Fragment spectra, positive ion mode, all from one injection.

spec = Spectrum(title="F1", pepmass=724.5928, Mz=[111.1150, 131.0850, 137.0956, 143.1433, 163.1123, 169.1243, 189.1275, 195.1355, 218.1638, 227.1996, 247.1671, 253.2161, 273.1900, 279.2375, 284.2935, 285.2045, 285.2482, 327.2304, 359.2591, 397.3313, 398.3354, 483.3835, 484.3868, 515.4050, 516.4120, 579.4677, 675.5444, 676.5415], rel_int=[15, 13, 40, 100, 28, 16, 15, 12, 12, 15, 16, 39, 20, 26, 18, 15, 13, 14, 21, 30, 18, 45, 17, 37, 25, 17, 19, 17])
By mass alone: 163.1123 C11H15O+, 143.1433 C9H19O+, 131.0850 C10H11+. tR 8.9 min.

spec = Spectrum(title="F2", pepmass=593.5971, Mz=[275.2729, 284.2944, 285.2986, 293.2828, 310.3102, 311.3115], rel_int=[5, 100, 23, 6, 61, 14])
Formula candidates: C38H77N2O2+ (49% of fragment height). tR 9.0 min.

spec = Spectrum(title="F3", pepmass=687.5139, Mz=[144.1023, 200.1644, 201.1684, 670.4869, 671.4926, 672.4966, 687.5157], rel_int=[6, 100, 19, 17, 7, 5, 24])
Precursor loses NH3 to 670.4869. By mass alone: 144.1023 C7H14NO2+. tR 9.2 min.

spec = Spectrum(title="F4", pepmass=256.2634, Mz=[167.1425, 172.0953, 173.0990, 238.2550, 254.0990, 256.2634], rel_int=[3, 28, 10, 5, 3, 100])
Ion formula probably C16H34NO+. tR 9.3 min.

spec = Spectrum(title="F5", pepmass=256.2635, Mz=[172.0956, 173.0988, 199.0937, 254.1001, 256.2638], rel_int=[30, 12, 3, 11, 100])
Ion formula probably C16H34NO+. tR 9.4 min.

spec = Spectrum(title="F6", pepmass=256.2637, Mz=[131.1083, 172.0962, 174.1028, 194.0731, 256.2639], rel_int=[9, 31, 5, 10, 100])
Ion formula probably C16H34NO+. tR 9.4 min.

spec = Spectrum(title="F7", pepmass=395.3674, Mz=[105.0699, 107.0841, 109.1013, 117.0692, 131.0840, 133.1004, 135.1163, 143.0844, 144.0926, 145.1018, 147.1173, 149.0224, 150.0252, 157.1007, 159.1170, 160.1204, 161.1318, 173.1313, 187.1470, 189.1634, 199.1472, 213.1635, 227.1825, 255.2101, 275.2744, 393.2981, 393.3509, 395.3674], rel_int=[6, 7, 5, 6, 6, 12, 4, 6, 4, 16, 16, 10, 6, 6, 19, 4, 5, 6, 5, 4, 5, 11, 7, 4, 4, 24, 6, 100], assignment=["C8H9+", "", "C8H13+", "C9H9+", "", "C10H13+", "C10H15+", "C11H11+", "C11H12+•", "C11H13+", "C11H15+", "", "", "C12H13+", "C12H15+", "", "C12H17+", "C13H17+", "C14H19+", "C14H21+", "C15H19+", "C16H21+", "", "C19H27+", "C20H35+", "", "", "C29H47+ (precursor)"])
Ion formula probably C29H47+. (p = 0.79). tR 10.0 min.

spec = Spectrum(title="F8", pepmass=649.6612, Mz=[312.3260, 313.3294, 321.3162, 338.3420, 339.3448], rel_int=[100, 20, 4, 71, 22], assignment=["C20H42NO+", "", "C22H41O+", "C22H44NO+", ""])
Ion formula probably C42H85N2O2+. Class: Fatty Acyls. (p = 0.71). tR 10.1 min.

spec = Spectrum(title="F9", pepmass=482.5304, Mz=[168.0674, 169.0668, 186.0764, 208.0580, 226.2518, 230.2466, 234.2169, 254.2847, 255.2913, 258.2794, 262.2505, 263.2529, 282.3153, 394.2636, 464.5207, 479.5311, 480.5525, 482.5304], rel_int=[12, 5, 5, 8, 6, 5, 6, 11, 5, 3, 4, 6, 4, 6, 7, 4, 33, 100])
Composition C32H68NO+; not identified further. A better scan would help confirm this. tR 10.3 min.

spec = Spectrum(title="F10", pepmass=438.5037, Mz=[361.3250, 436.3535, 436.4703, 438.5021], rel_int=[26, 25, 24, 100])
Ion formula probably C30H64N+. tR 10.5 min.

spec = Spectrum(title="F11", pepmass=566.4775, Mz=[94.0652, 108.0851, 109.0854, 112.0774, 146.0978, 147.0804, 148.1085, 164.1037, 176.1084, 177.0884, 179.1451, 194.1145, 260.2389, 262.2569, 274.2234, 276.2290, 292.2290, 293.2269, 296.2918, 320.2940, 337.1075, 394.3275, 546.4873, 547.4965, 548.4661, 549.4721, 550.4799, 564.5025], rel_int=[9, 12, 5, 6, 8, 6, 12, 17, 38, 6, 6, 14, 11, 5, 10, 6, 9, 10, 6, 5, 9, 7, 6, 8, 100, 20, 8, 7], assignment=["C6H8N+", "", "", "", "", "C10H11O+", "", "", "", "", "", "", "C18H30N+", "", "", "", "", "C22H29+", "", "C21H38NO+", "", "", "", "", "C34H62NO4+", "", "", ""])
Ion C34H64NO5+, likely [M+H]+ of C34H63NO5; structure open. (p = 0.77). tR 10.6 min.

spec = Spectrum(title="F12", pepmass=338.3423, Mz=[95.0836, 107.0862, 111.0799, 111.1170, 121.1010, 123.1161, 125.0950, 128.1040, 135.1196, 139.1164, 149.1332, 156.1347, 163.1485, 195.1804, 198.1814, 219.2077, 254.2843, 282.2797, 296.3110, 303.3044, 304.3071, 320.3362, 321.3138, 338.3419], rel_int=[11, 6, 6, 12, 5, 7, 4, 4, 5, 6, 9, 10, 9, 6, 12, 6, 6, 7, 4, 13, 5, 6, 33, 100], assignment=["", "C8H11+", "C7H11O+", "C8H15+", "C9H13+", "C9H15+", "C8H13O+", "", "", "", "C11H17+", "", "C12H19+", "", "", "", "C17H36N+", "C18H36NO+", "", "C22H39+", "", "", "C22H41O+", "C22H44NO+ (precursor)"])
Probably FA 22:1 amide, C22H43NO, as [M+H]+. (p = 0.76). tR 10.6 min.

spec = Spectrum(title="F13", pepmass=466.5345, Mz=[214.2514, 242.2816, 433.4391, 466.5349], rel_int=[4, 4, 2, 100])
Ion formula probably C32H68N+. A better scan would help confirm this. tR 10.6 min.

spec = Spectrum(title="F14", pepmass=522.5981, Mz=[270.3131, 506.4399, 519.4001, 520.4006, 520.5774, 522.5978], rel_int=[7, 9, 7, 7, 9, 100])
Ion formula probably C36H76N+. A better scan would help confirm this. tR 10.7 min.

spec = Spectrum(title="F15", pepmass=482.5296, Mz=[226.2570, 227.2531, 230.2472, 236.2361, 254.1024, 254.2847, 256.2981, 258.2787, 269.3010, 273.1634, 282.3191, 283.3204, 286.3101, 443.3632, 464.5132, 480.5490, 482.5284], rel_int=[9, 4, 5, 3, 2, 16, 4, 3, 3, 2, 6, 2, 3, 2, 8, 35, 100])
Ion formula probably C32H68NO+. tR 10.8 min.

spec = Spectrum(title="F16", pepmass=903.5654, Mz=[460.2231, 492.2492, 493.2561, 517.2582, 519.2397, 520.2476, 521.2493, 547.2689, 548.2778, 560.2401, 561.2476, 562.2517, 563.2607, 573.2469, 574.2556, 575.2596, 606.2829, 607.2849, 622.2736, 623.2846, 624.2902, 625.2939, 635.2889, 703.3427, 886.5572, 901.5822, 901.7156, 903.5662], rel_int=[23, 24, 15, 12, 26, 87, 25, 19, 13, 20, 47, 13, 25, 13, 11, 18, 38, 16, 45, 62, 44, 16, 17, 12, 12, 83, 11, 100], assignment=["C27H30N3O4+", "C28H34N3O5+", "", "", "", "C34H34NO4+", "", "", "", "", "C34H33N4O4+", "", "C31H37N3O7+•", "", "", "C32H37N3O7+•", "C38H40NO6+", "", "", "C36H39N4O6+", "C36H40N4O6+•", "", "C37H39N4O6+", "", "C55H74N4O6+•", "", "", "C55H75N4O7+ (precursor)"])
Ion C55H75N4O7+, likely [M+H]+ of C55H74N4O7; structure open. Class: Tetrapyrroles and derivatives. (p = 0.73). tR 10.9 min.

spec = Spectrum(title="F17", pepmass=366.3729, Mz=[95.0828, 97.1035, 107.0858, 111.1182, 135.1142, 139.1117, 142.1220, 149.1334, 153.1245, 163.1480, 181.1609, 184.1702, 198.1855, 212.1993, 226.2131, 240.2320, 254.2460, 268.2606, 282.2769, 282.3180, 296.2931, 310.3163, 326.3402, 331.3379, 332.3398, 349.3462, 350.3535, 366.3739], rel_int=[4, 4, 3, 7, 4, 3, 7, 4, 3, 4, 3, 4, 5, 4, 7, 4, 4, 6, 5, 6, 3, 3, 5, 7, 3, 31, 5, 100], assignment=["", "", "C8H11+", "", "", "C9H15O+", "C8H16NO+", "C11H17+", "", "C12H19+", "", "C11H22NO+", "C12H24NO+", "", "", "C15H30NO+", "C16H32NO+", "", "", "", "C19H38NO+", "", "C21H44NO+", "C24H43+", "", "C24H45O+", "", "C24H48NO+ (precursor)"])
Tentatively the lipid FA 24:1 amide (C24H47NO, [M+H]+). (p = 0.66). tR 11.0 min.

spec = Spectrum(title="F18", pepmass=394.3464, Mz=[134.0966, 251.1643, 322.2506, 323.2559, 324.2571, 336.1944, 394.3469], rel_int=[17, 2, 10, 11, 2, 1, 100], assignment=["C9H12N+", "", "C23H32N+", "", "", "", "C28H44N+ (precursor)"])
[M+H]+ of C28H43N; best candidate, uncertain: DODPA, CC(C)(C)CC(C)(C)c1ccc(Nc2ccc(C(C)(C)CC(C)(C)C)cc2)cc1. Class: Benzene and substituted derivatives. (p = 0.70). tR 11.0 min.
Chance of each structure for C28H43N [M+H]+: 70% DODPA, CC(C)(C)CC(C)(C)c1ccc(Nc2ccc(C(C)(C)CC(C)(C)C)cc2)cc1; 12% CCCCCC(C)(C)c1ccc(Nc2ccc(C(C)(C)CCCCC)cc2)cc1; 4% CCC(C)(C)C(C)(C)c1ccc(Nc2ccc(C(C)(C)C(C)(C)CC)cc2)cc1; 14% none of these

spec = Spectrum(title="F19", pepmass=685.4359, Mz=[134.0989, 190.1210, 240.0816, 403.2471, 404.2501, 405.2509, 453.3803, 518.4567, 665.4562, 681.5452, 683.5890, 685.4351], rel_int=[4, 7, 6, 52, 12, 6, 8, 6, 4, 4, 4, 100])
Ion formula probably C42H63NaO4P+. Another ion of the same compound would help confirm this. tR 11.2 min.

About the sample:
Sample origin: Cyanobacteria
Acquired on: maXis
Dataset: Cyanobacteria Plate 32 33 34
MassIVE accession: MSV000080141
